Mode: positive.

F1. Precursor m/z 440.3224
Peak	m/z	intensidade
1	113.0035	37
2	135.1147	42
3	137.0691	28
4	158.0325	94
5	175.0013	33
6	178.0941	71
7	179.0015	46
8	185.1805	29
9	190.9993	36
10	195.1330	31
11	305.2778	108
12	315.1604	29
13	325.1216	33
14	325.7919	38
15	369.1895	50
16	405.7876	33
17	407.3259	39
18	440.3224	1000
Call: Unknown. Eluted at 8.3 min.

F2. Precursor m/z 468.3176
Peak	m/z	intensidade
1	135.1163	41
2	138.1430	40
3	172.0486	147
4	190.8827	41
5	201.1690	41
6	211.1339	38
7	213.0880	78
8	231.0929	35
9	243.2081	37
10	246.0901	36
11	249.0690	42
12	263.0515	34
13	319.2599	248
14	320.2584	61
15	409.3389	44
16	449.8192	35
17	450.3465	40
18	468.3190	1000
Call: Small ions: 135.1163 C10H15+. Eluted at 8.3 min.

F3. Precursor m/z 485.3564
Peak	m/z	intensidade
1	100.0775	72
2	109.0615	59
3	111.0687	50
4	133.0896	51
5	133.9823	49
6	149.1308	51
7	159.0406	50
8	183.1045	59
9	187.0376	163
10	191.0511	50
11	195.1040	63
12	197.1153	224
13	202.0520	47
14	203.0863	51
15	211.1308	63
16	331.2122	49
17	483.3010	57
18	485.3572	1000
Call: Unknown. Eluted at 8.3 min.

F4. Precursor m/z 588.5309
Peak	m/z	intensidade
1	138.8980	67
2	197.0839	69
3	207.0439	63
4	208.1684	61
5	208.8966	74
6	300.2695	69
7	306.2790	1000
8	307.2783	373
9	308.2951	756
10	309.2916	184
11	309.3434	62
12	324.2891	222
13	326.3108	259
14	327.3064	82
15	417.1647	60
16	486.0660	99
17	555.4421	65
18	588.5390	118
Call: C38H70NO3+; most likely C38H69NO3 as [M+H]+. No structure assigned. Eluted at 10.9 min.
Ranked candidates for C38H69NO3 [M+H]+: CCCCCC=CCC=CCCCCCCCC(=O)NCCOC(=O)CCCCCCCC=CCCCCCCCC (in silico), p=14% | something else, p=86%
Assigned peaks: 588.5390 = C38H70NO3+ (precursor) | 327.3064 = C24H39+ | 324.2891 = C20H38NO2+ | 308.2951 = C20H38NO+ | 306.2790 = C20H36NO+ | 300.2695 = C21H34N+ | 208.1684 = C13H22NO+

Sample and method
Organism: Mus musculus
MS platform: impact
Study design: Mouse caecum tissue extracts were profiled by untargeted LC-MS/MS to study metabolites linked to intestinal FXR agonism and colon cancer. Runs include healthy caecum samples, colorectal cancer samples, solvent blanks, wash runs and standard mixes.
Extract: methanol-water (1:1)
Method: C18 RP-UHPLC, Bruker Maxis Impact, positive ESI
Health: healthy
Material: caecum tissue
Study: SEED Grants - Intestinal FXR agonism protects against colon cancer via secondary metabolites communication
Keywords: SEED Grants, Mouse, GNPS, Metabolomics
